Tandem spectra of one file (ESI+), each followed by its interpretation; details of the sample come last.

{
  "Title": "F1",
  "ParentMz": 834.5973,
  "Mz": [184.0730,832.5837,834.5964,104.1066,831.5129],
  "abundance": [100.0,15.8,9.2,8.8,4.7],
  "label": ["","","C48H85NO8P+ (precursor)","C5H14NO+",""]
}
C48H85NO8P+; most likely C48H84NO8P as [M+H]+. No structure assigned. Estimated probability 0.84. tR 19.7 min.

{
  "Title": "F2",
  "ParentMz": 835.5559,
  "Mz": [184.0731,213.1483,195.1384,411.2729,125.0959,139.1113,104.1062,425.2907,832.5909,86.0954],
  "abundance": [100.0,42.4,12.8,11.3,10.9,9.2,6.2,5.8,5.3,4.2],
  "label": ["","C12H21O3+","","","C8H13O+","C9H15O+","C5H14NO+","","","C5H12N+"]
}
A weak lead: PC 38:8;O, C46H76NO9P, [M+NH4]+. Estimated probability 0.63. tR 20.4 min.

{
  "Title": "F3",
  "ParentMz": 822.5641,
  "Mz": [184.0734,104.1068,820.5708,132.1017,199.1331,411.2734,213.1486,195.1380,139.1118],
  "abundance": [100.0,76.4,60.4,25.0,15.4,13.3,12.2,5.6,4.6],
  "label": ["","C5H14NO+","","C6H14NO2+","C11H19O3+","C23H39O6+","C12H21O3+","C12H19O2+","C9H15O+"]
}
Likely the lipid PC 38:6;O (C46H80NO9P, [M+H]+). Estimated probability 0.81. tR 20.0 min.

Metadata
Source: Orbicella faveolata
Instrument: impact II
Preparation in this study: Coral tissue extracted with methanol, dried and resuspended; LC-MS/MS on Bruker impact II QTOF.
Sample: material: coral tissue extract; time: Fall
Study: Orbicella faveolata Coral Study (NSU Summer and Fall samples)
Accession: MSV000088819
